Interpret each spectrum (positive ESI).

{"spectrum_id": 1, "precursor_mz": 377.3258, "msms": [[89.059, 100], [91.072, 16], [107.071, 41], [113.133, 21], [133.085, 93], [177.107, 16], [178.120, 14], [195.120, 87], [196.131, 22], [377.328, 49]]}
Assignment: C21H45O5+; most likely C21H44O5 as [M+H]+. No structure assigned. Class: Organooxygen compounds. It comes off at 320 s.
Chance of each structure for C21H44O5 [M+H]+: 2-[2-[2-(2-tridecoxyethoxy)ethoxy]ethoxy]ethanol, CCCCCCCCCCCCCOCCOCCOCCOCCO, p=0.38; 2-[2-[2-[2-(11-methyldodecoxy)ethoxy]ethoxy]ethoxy]ethanol, CC(C)CCCCCCCCCCOCCOCCOCCOCCO, p=0.04; 2-[2-[2-(2-tridecan-7-yloxyethoxy)ethoxy]ethoxy]ethanol, CCCCCCC(CCCCCC)OCCOCCOCCOCCO, p=0.03; 2-[2-[2-(2-tridecan-6-yloxyethoxy)ethoxy]ethoxy]ethanol, CCCCCCCC(CCCCC)OCCOCCOCCOCCO, p=0.03; none of these, p=0.52
Peaks: 107.071 C4H11O3+; 113.133 C8H17+; 377.328 precursor

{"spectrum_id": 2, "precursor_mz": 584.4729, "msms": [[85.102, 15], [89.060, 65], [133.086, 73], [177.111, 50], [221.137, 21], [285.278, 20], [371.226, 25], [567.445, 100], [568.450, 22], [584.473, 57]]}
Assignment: Tentatively CCCCCCCCCCCCCCOCCOCCOCCOCCOCCOCCOCCOCCO or a related isomer (C30H62O9, [M+NH4]+). Class: Organooxygen compounds. It comes off at 319 s.
Chance of each structure for C30H62O9 [M+NH4]+: CCCCCCCCCCCCCCOCCOCCOCCOCCOCCOCCOCCOCCO, p=0.50; none of these, p=0.50
Peaks: 89.060 C4H9O2+; 133.086 C6H13O3+; 177.111 C8H17O4+; 285.278 C18H37O2+; 371.226 C16H35O9+; 567.445 C30H63O9+ (loss of NH3); 584.473 precursor

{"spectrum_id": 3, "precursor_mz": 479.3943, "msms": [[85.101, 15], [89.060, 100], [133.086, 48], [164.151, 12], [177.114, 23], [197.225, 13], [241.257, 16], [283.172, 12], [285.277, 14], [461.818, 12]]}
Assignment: C26H55O7+; most likely C26H54O7 as [M+H]+. No structure assigned. It comes off at 331 s.
Chance of each structure for C26H54O7 [M+H]+: 3,6,9,12,15,18-Hexaoxadotriacontan-1-ol, CCCCCCCCCCCCCCOCCOCCOCCOCCOCCOCCO, p=0.32; CCCCCCCCCCOCCOCCOCCOCCOCCOCCCCCCO, p=0.03; none of these, p=0.65
Peaks: 85.101 C6H13+; 197.225 C14H29+

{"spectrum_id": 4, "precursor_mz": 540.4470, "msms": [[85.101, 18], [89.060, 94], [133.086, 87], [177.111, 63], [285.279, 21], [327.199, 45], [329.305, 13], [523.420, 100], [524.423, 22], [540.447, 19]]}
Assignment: Tentatively CCCCCCCCCCCCCCOCCOCCOCCOCCOCCOCCOCCO or a related isomer (C28H58O8, [M+NH4]+). It comes off at 324 s.
Chance of each structure for C28H58O8 [M+NH4]+: CCCCCCCCCCCCCCOCCOCCOCCOCCOCCOCCOCCO, p=0.51; none of these, p=0.49
Peaks: 85.101 C6H13+; 285.279 C18H37O2+; 523.420 C28H59O8+ (loss of NH3); 540.447 precursor

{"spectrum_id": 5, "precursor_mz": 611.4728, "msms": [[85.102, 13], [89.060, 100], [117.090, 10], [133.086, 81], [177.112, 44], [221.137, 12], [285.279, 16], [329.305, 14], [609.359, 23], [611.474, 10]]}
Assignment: Tentatively CCCCCCCCCCCCCCOCCOCCOCCOCCOCCOCCOCCOCCOCCO or a related isomer (C32H66O10, [M+H]+). Class: Organooxygen compounds. It comes off at 317 s.
Chance of each structure for C32H66O10 [M+H]+: CCCCCCCCCCCCCCOCCOCCOCCOCCOCCOCCOCCOCCOCCO, p=0.40; none of these, p=0.60
Peaks: 85.102 C6H13+; 89.060 C4H9O2+; 117.090 C6H13O2+; 133.086 C6H13O3+; 177.112 C8H17O4+; 221.137 C10H21O5+; 285.279 C18H37O2+; 329.305 C20H41O3+; 611.474 precursor

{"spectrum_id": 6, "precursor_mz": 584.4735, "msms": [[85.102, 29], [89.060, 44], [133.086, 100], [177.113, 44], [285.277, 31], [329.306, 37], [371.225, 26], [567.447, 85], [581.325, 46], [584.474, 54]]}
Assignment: Best ion formula, uncertain: C30H66NO9+. A better scan would help confirm this. It comes off at 322 s.
Chance of each structure for C30H62O9 [M+NH4]+: CCCCCCCCCCCCCCOCCOCCOCCOCCOCCOCCOCCOCCO, p=0.27; CCCCCCCCOCCOCCOCCOCCOCCOCCOCCOCCOCCCCCC, p=0.05; CCCCCCCOCCOCCOCCOCCOCCOCCOCCOCCOCCCCCCC, p=0.03; CCCCCCCCOCCOCCOCCOCCOCCOCCOCCOOCCCCCCCC, p=0.03; none of these, p=0.62
Peaks: 85.102 C6H13+; 89.060 C4H9O2+; 133.086 C6H13O3+; 285.277 C18H37O2+; 567.447 C30H63O9+ (loss of NH3); 584.474 precursor

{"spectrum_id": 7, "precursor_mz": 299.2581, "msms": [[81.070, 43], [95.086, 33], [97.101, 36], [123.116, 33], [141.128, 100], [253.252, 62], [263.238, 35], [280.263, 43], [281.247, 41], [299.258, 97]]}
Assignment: C18H35O3+; most likely C18H34O3 as [M+H]+. No structure assigned. It comes off at 312 s.
Chance of each structure for C18H34O3 [M+H]+: 10-Oxooctadecanoic acid, CCCCCCCCC(=O)CCCCCCCCC(=O)O, p=0.26; FA 18:1+1O, CCCCCCCCC1OC1CCCCCCCC(=O)O, p=0.05; none of these, p=0.69
Peaks: 81.070 C6H9+; 95.086 C7H11+; 97.101 C7H13+; 123.116 C9H15+; 141.128 C9H17O+; 253.252 C17H33O+ (loss of CH2O2); 281.247 C18H33O2+ (loss of H2O); 299.258 precursor

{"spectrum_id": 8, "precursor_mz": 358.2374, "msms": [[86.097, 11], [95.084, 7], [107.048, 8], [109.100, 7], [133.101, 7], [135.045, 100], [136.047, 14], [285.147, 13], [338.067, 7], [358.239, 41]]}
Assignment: C22H32NO3+; most likely C22H31NO3 as [M+H]+. No structure assigned. It comes off at 309 s.

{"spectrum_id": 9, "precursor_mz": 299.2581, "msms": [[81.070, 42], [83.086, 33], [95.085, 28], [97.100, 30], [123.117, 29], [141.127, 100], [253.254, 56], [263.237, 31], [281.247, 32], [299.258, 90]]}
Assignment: C18H35O3+; most likely C18H34O3 as [M+H]+. No structure assigned. It comes off at 314 s.
Chance of each structure for C18H34O3 [M+H]+: 10-Oxooctadecanoic acid, CCCCCCCCC(=O)CCCCCCCCC(=O)O, p=0.26; FA 18:1+1O, CCCCCCCCC1OC1CCCCCCCC(=O)O, p=0.05; none of these, p=0.69
Peaks: 81.070 C6H9+; 83.086 C6H11+; 95.085 C7H11+; 97.100 C7H13+; 123.117 C9H15+; 141.127 C9H17O+; 263.237 C18H31O+ (loss of 2 H2O); 281.247 C18H33O2+ (loss of H2O); 299.258 precursor

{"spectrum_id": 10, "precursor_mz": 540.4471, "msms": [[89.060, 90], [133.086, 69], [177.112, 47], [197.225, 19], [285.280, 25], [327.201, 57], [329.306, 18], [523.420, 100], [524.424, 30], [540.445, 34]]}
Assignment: Tentatively CCCCCCCCCCCCCCOCCOCCOCCOCCOCCOCCOCCO or a related isomer (C28H58O8, [M+NH4]+). It comes off at 325 s.
Chance of each structure for C28H58O8 [M+NH4]+: CCCCCCCCCCCCCCOCCOCCOCCOCCOCCOCCOCCO, p=0.51; none of these, p=0.49
Peaks: 197.225 C14H29+; 327.201 C14H31O8+; 523.420 C28H59O8+ (loss of NH3); 540.445 precursor

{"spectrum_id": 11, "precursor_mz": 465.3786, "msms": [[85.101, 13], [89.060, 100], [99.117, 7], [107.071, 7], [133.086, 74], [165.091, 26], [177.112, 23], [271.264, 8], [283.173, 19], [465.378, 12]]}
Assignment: Tentatively CCCCCCCCCCCCCOCCOCCOCCOCCOCCOCCO or a related isomer (C25H52O7, [M+H]+). It comes off at 307 s.
Chance of each structure for C25H52O7 [M+H]+: CCCCCCCCCCCCCOCCOCCOCCOCCOCCOCCO, p=0.38; CC(C)CCCCCCCCCCOCCOCCOCCOCCOCCOCCO, p=0.06; none of these, p=0.56
Peaks: 85.101 C6H13+; 99.117 C7H15+; 165.091 C10H13O2+; 465.378 precursor

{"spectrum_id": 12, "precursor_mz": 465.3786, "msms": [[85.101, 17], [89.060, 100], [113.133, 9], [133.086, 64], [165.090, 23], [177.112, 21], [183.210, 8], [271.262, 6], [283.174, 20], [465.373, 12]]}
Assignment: Tentatively CCCCCCCCCCCCCOCCOCCOCCOCCOCCOCCO or a related isomer (C25H52O7, [M+H]+). It comes off at 307 s.
Chance of each structure for C25H52O7 [M+H]+: CCCCCCCCCCCCCOCCOCCOCCOCCOCCOCCO, p=0.38; CC(C)CCCCCCCCCCOCCOCCOCCOCCOCCOCCO, p=0.06; none of these, p=0.56
Peaks: 85.101 C6H13+; 113.133 C8H17+; 165.090 C10H13O2+; 183.210 C13H27+; 271.262 C17H35O2+; 283.174 C12H27O7+; 465.373 precursor

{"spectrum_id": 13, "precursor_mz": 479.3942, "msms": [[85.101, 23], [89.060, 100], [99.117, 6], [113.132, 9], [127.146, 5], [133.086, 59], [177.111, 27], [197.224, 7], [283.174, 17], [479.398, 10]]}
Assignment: Tentatively 3,6,9,12,15,18-Hexaoxadotriacontan-1-ol, CCCCCCCCCCCCCCOCCOCCOCCOCCOCCOCCO or a related isomer (C26H54O7, [M+H]+). It comes off at 329 s.
Chance of each structure for C26H54O7 [M+H]+: 3,6,9,12,15,18-Hexaoxadotriacontan-1-ol, CCCCCCCCCCCCCCOCCOCCOCCOCCOCCOCCO, p=0.55; none of these, p=0.45
Peaks: 85.101 C6H13+; 99.117 C7H15+; 113.132 C8H17+; 283.174 C12H27O7+; 479.398 precursor

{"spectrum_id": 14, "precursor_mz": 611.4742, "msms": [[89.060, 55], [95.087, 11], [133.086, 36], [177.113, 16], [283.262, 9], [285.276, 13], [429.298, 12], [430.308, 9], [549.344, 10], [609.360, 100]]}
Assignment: The ion is C32H67O10+. A better scan would help confirm this. It comes off at 319 s.

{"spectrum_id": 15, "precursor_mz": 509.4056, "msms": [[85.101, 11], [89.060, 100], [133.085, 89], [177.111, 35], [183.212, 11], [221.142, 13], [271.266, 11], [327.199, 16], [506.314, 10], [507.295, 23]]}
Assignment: C27H57O8+; most likely C27H56O8 as [M+H]+. No structure assigned. A better scan would help confirm this. It comes off at 305 s.
Chance of each structure for C27H56O8 [M+H]+: CCCCCCCCCCCCCOCCOCCOCCOCCOCCOCCOCCO, p=0.22; CC(C)CCCCCCCCCCOCCOCCOCCOCCOCCOCCOCCO, p=0.09; none of these, p=0.69
Peaks: 85.101 C6H13+

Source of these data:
Species: Homo sapiens
MS platform: maXis
Preparation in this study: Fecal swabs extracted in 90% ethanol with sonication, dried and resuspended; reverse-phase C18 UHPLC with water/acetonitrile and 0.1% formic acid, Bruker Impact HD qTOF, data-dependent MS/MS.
Extract: 90% ethanol
Material: feces (swab extract)
Dataset: AMG 500 09202016
Repository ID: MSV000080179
